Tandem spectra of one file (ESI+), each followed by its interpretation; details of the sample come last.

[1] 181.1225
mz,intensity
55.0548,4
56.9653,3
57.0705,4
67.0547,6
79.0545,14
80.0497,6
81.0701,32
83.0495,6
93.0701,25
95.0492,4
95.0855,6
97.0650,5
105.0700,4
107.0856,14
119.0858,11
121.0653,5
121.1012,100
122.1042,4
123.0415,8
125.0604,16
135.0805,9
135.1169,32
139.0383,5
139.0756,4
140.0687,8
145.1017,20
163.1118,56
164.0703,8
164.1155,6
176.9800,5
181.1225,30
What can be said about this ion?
Main product ions: 163.1118 C11H15O+, 135.1169 C10H15+, 121.1012 C9H13+. Likely formula C11H16O2 ([M+H]+, ion C11H17O2+). Confidence 0.87. RT = 2.6 min.
Possible structures for C11H16O2 [M+H]+ (probability): Dihydroactinidiolide, CC1(C)CCCC2(C)OC(=O)C=C12 30%; 4-(4-methylpent-3-enyl)-2,3-dihydropyran-6-one, CC(C)=CCCC1=CC(=O)OCC1 5%; other 65%

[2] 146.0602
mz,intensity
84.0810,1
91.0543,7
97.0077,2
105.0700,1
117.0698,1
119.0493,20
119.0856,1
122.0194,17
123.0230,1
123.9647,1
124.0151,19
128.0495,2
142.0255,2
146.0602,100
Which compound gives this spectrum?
Assigned ions: 128.0495 C9H6N+, 119.0493 C8H7O+, 91.0543 C7H7+. The ion is C9H8NO+. RT = 2.6 min

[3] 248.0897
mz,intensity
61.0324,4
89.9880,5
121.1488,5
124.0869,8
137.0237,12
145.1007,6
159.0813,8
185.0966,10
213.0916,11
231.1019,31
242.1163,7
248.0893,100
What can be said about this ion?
Best ion formula, uncertain: C11H15NNaO4+. This scan alone may not settle the call. RT = 2.5 min

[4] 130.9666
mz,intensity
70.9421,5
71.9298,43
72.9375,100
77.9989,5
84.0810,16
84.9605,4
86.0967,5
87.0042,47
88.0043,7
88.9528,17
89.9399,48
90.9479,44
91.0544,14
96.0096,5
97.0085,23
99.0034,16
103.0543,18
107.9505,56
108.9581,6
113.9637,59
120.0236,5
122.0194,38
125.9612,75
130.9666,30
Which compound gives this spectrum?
Likely iron adduct ion: FeC2H5NO2+. Confidence 0.97. RT = 2.6 min

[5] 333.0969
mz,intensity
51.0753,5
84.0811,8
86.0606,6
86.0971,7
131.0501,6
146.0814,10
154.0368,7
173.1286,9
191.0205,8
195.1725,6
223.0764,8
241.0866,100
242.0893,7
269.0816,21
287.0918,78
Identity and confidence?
The ion is C17H17O7+. This scan alone may not settle the call. Confidence 0.96. RT = 2.6 min

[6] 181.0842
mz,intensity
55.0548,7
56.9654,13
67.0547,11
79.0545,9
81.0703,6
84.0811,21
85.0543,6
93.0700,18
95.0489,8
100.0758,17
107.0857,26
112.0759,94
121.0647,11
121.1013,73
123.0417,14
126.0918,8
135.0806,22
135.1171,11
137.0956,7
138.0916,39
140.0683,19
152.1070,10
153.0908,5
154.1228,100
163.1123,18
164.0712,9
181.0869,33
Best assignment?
Low-mass fragments fit 135.0806 C9H11O+, 121.1013 C9H13+, 112.0759 C6H10NO+, 107.0857 C8H11+, 93.0700 C7H9+. RT = 2.5 min

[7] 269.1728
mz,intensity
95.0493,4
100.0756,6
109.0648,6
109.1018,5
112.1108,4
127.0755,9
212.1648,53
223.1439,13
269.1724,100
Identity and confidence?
Low-mass fragments fit 109.0648 C7H9O+. RT = 2.4 min

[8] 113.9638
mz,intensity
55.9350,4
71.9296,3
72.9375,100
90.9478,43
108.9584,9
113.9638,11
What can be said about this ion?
Likely inorganic or metal-containing ion. Confidence 0.80. RT = 2.5 min

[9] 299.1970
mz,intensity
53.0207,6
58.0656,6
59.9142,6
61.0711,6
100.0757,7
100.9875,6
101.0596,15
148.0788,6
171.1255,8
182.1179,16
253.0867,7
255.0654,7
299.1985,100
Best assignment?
Best ion formula, uncertain: C15H27N2O4+. This ion alone may not settle the call. Confidence 0.70. RT = 2.5 min

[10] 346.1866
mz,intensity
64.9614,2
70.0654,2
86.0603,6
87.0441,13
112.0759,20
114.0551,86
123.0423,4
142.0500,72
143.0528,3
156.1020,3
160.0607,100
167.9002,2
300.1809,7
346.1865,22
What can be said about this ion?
Best ion formula, uncertain: C16H28NO7+. This spectrum alone may not be enough to confirm it. Confidence 0.73. RT = 2.5 min

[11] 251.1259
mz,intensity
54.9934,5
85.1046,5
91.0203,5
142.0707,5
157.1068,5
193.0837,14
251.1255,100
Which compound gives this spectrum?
Best ion formula, uncertain: C12H20NaO4+. RT = 2.6 min

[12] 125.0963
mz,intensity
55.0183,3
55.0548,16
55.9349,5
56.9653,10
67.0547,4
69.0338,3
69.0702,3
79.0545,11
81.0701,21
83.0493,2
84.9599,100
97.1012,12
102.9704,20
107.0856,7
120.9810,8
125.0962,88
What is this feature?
Fragments: 107.0856 C8H11+, 97.1012 C7H13+, 81.0701 C6H9+, 79.0545 C6H7+, 67.0547 C5H7+, 55.0548 C4H7+. Likely formula C8H12O ([M+H]+, ion C8H13O+). RT = 2.5 min

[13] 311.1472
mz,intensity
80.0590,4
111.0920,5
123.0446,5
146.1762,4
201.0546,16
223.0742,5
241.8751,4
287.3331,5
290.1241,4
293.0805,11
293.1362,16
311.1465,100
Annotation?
The ion is C14H24NaO6+. This scan alone may not settle the call. RT = 2.5 min

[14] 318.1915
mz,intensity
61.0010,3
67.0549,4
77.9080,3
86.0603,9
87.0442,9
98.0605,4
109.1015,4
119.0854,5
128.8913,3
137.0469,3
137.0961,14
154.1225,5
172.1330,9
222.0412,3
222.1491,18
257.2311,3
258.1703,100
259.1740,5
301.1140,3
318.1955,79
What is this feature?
Candidate ion formulas, none certain: C15H28NO6+ 0.87. The first would be C15H27NO6 as [M+H]+. Assuming C15H28NO6+: main product ions: 258.1703 C13H24NO4+, 222.1491 C13H20NO2+, 137.0961 C9H13O+, 87.0442 C4H7O2+. Neutral losses: C2H4O2 to 258.1703. RT = 2.5 min

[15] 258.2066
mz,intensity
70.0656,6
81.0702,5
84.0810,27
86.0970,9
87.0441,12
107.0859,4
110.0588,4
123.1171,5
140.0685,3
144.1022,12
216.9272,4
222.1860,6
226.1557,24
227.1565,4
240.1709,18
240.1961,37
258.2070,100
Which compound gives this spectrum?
Fragments: 240.1961 C14H26NO2+, 87.0441 C4H7O2+, 84.0810 C5H10N+. Tentatively CCCCCC(O)C=CCNC(C(=O)O)C(C)C or a related isomer (C14H27NO3, [M+H]+). Confidence 0.57. RT = 2.6 min.
Possible structures for C14H27NO3 [M+H]+ (probability): CCCCCC(O)C=CCNC(C(=O)O)C(C)C 46%; CCCCCC=CCCCNC(C(=O)O)C(C)O 5%; other 49%

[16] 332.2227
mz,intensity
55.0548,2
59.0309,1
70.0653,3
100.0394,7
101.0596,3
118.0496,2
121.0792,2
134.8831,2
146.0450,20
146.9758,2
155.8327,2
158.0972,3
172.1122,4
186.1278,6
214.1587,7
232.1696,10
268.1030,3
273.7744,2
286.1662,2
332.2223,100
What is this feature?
Best ion formula, uncertain: C20H30NO3+. This scan alone may not settle the call. Confidence 0.80. RT = 2.4 min

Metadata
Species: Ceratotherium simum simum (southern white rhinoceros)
MS platform: Q Exactive
Sex: female
Method: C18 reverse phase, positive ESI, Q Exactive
Extract: methanol-water (1:1)
Health: healthy
Material: feces
Latitude and longitude as deposited: 32.88 N, 117.23 W
Setting: zoo
Data set: SD Zoo - Rhino fecal samples 2019
